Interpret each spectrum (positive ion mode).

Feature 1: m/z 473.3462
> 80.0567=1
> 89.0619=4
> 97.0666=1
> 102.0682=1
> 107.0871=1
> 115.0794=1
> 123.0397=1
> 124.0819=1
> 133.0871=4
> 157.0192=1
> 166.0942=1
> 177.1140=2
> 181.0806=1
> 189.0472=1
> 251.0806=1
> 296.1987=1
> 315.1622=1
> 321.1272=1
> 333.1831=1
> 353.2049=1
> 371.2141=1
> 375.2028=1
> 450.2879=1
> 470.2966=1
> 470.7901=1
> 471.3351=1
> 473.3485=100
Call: Tentative composition C26H49O7+. RT = 7.1 min

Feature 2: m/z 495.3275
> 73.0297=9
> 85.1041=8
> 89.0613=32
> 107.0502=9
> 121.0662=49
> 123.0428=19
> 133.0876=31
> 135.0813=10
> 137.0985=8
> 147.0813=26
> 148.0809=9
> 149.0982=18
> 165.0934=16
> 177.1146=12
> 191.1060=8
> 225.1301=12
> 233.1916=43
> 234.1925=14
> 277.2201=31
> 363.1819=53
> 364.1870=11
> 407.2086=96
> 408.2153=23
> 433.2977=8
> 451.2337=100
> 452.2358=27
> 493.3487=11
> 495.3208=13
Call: Fragments with one fitting formula: 135.0813 C9H11O+, 107.0502 C7H7O+. RT = 7.4 min

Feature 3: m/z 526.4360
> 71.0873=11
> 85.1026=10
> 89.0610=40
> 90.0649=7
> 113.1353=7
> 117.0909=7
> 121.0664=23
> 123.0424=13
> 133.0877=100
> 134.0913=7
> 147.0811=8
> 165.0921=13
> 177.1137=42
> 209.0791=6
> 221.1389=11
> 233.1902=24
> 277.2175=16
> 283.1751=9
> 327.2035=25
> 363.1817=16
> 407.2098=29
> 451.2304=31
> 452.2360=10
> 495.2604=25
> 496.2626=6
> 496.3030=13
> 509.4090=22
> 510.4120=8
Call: Losses from the precursor: NH3 to 509.4090. Fragments with one fitting formula: 165.0921 C10H13O2+. RT = 7.4 min

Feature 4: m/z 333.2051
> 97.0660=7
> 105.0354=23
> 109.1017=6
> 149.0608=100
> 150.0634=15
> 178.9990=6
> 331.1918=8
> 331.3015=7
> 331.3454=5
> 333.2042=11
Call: Tentative composition C18H30NaO4+. Another ion of the same compound would help confirm this. RT = 6.4 min.
Peak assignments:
  m/z 333.2042 C18H30NaO4+ precursor
  m/z 149.0608 C9H9O2+ (loss of C9H21NaO2)
  m/z 109.1017 C8H13+

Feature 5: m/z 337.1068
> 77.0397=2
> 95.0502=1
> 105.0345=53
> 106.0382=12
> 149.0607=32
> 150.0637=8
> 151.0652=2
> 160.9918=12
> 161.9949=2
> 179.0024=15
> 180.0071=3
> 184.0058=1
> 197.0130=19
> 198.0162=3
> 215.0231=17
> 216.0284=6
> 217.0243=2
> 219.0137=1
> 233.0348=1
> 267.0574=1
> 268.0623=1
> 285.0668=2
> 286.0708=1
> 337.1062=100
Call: Likely Diethylene glycol dibenzoate, O=C(OCCOCCOC(=O)c1ccccc1)c1ccccc1 (C18H18O5, [M+Na]+). RT = 5.9 min

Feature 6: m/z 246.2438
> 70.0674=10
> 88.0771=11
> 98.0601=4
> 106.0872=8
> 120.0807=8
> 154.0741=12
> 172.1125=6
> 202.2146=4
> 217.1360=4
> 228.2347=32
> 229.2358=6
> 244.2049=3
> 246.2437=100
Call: Ion formula C14H32NO2+; adduct and structure open. A better scan would help confirm this. RT = 4.5 min

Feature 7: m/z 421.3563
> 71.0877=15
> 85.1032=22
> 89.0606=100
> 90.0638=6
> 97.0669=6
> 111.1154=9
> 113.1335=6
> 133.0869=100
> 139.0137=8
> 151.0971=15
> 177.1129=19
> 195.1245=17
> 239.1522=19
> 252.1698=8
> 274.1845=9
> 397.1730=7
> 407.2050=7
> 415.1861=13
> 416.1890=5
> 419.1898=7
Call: Fragments with one fitting formula: 139.0137 C5H3N2O3+, 113.1335 C8H17+, 89.0606 C4H9O2+. Often a marker: 89.0606 (polyethylene glycol unit); isomers are possible. RT = 7.3 min

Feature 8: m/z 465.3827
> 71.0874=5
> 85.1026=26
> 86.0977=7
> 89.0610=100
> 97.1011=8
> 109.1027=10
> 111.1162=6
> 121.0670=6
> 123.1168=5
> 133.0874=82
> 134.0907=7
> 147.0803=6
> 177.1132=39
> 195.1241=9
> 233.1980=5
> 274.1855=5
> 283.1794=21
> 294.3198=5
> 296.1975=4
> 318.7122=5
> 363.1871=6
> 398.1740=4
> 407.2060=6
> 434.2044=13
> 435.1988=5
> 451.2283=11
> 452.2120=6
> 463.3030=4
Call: Fragments with one fitting formula: 123.1168 C9H15+, 111.1162 C8H15+, 97.1011 C7H13+. RT = 7.2 min

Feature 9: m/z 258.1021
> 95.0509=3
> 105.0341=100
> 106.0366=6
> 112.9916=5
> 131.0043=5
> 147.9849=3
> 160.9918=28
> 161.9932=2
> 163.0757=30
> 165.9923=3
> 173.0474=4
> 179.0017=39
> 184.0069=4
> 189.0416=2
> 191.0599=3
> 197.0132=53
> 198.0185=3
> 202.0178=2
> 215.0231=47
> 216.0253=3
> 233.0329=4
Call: Likely calcium adduct ion: CaC10H20NO4+. RT = 4.6 min

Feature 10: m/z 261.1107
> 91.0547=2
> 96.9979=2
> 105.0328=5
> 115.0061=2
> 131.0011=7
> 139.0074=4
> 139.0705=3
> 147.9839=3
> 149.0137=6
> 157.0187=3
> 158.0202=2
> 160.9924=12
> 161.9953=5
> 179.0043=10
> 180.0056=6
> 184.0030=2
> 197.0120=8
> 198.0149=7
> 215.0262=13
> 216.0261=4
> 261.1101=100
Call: Tentative composition C13H18NaO4+. Another ion of the same compound would help confirm this. RT = 4.6 min

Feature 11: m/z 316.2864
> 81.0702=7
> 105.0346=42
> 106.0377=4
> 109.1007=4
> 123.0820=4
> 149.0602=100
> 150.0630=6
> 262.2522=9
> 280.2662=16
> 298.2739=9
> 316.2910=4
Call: Ion formula C18H38NO3+; adduct and structure open. RT = 5.6 min

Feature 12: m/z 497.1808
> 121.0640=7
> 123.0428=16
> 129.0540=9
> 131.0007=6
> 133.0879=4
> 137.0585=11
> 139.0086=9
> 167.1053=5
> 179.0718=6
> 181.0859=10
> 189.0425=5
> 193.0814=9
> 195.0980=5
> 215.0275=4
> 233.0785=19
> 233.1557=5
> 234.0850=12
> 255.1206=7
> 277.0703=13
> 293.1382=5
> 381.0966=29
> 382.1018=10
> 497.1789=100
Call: C25H30NaO9+; most likely C25H30O9 as [M+Na]+. No structure assigned. Class: Benzene and substituted derivatives. A better scan would help confirm this. RT = 5.6 min.
Peak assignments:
  m/z 497.1789 C25H30NaO9+ precursor
  m/z 381.0966 C19H18NaO7+ (loss of C6H12O2)
  m/z 293.1382 C16H21O5+
  m/z 277.0703 C14H13O6+
  m/z 255.1206 C11H20NaO5+
  m/z 234.0850 C11H15NaO4+•
  m/z 233.0785 C11H14NaO4+
  m/z 195.0980 C9H16NaO3+
  m/z 181.0859 C10H13O3+
  m/z 167.1053 C8H16NaO2+
  m/z 129.0540 C6H9O3+
  m/z 121.0640 C8H9O+

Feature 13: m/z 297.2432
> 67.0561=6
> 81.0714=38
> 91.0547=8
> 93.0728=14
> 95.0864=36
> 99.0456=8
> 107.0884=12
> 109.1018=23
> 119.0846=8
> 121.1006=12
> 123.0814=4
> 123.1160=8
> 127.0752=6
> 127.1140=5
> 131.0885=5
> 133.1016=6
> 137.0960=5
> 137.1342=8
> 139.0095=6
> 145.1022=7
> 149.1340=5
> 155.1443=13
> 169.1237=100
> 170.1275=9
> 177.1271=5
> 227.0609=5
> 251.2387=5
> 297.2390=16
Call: Tentative composition C18H33O3+. A better scan would help confirm this. RT = 6.9 min

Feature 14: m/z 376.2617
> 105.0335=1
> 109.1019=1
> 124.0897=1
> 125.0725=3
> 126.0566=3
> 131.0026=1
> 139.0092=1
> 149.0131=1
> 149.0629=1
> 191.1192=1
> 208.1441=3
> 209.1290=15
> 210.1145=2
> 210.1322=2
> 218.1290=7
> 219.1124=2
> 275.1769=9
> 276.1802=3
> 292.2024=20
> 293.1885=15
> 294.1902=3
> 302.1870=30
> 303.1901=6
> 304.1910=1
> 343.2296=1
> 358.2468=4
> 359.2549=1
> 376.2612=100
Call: Likely CC(C)(C)C(=O)Nc1cc(NC(=O)C(C)(C)C)cc(NC(=O)C(C)(C)C)c1 (C21H33N3O3, [M+H]+). Class: Benzene and substituted derivatives. RT = 5.5 min.
Possible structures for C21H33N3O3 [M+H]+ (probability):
  CC(C)(C)C(=O)Nc1cc(NC(=O)C(C)(C)C)cc(NC(=O)C(C)(C)C)c1: 0.70
  something else: 0.30
Peak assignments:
  m/z 376.2612 C21H34N3O3+ precursor
  m/z 358.2468 C21H32N3O2+ (loss of H2O)
  m/z 302.1870 C17H24N3O2+ (loss of C4H10O)
  m/z 292.2024 C16H26N3O2+ from *Nc1cc(NC(=O)C(C)(C)C)cc(NC(=O)C(C)(C)C)c1
  m/z 275.1769 C16H23N2O2+ from *c1cc(NC(=O)C(C)(C)C)cc(NC(=O)C(C)(C)C)c1
  m/z 219.1124 C12H15N2O2+ (loss of C9H19NO)
  m/z 218.1290 C12H16N3O+ (loss of C9H18O2)
  m/z 209.1290 C11H17N2O2+ (loss of C10H17NO)
  m/z 208.1441 C11H18N3O+ (loss of C10H16O2)

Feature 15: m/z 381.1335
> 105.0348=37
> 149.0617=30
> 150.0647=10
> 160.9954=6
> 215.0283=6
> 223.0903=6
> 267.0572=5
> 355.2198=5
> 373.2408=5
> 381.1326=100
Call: Ion formula C20H22NaO6+; adduct and structure open. A better scan would help confirm this. RT = 6.0 min

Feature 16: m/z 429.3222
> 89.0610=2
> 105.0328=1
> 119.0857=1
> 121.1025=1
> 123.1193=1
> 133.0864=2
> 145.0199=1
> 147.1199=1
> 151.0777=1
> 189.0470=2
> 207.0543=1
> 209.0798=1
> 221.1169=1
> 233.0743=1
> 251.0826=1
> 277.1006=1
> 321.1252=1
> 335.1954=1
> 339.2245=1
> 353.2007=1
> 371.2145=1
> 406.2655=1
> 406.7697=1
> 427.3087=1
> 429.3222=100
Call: Tentative composition C24H45O6+. RT = 7.1 min

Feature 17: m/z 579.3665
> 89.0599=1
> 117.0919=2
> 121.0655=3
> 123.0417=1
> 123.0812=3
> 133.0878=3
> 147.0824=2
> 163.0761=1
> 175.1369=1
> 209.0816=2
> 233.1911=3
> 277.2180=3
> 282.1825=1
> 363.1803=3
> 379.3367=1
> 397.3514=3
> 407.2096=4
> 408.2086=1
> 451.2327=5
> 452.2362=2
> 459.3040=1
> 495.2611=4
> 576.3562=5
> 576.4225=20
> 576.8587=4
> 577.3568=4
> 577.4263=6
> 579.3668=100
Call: Fragments with one fitting formula: 123.0812 C8H11O+, 121.0655 C8H9O+, 117.0919 C6H13O2+, 89.0599 C4H9O2+. RT = 7.6 min

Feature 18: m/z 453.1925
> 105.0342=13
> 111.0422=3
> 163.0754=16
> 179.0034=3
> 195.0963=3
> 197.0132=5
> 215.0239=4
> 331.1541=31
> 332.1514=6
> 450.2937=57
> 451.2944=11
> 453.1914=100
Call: Tentative composition C24H30NaO7+. RT = 6.6 min

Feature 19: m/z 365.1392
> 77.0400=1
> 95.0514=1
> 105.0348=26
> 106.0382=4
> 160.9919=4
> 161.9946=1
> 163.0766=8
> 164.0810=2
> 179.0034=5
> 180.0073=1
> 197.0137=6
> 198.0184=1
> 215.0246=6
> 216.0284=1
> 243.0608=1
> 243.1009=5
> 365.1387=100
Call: Ion formula C20H22NaO5+; adduct and structure open. RT = 6.7 min

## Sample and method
Source: Homo sapiens
Instrument: maXis
This injection: method: C18 RP-UHPLC, positive mode, Bruker maXis; clinical group: preterm infant; material: infant stool
Study: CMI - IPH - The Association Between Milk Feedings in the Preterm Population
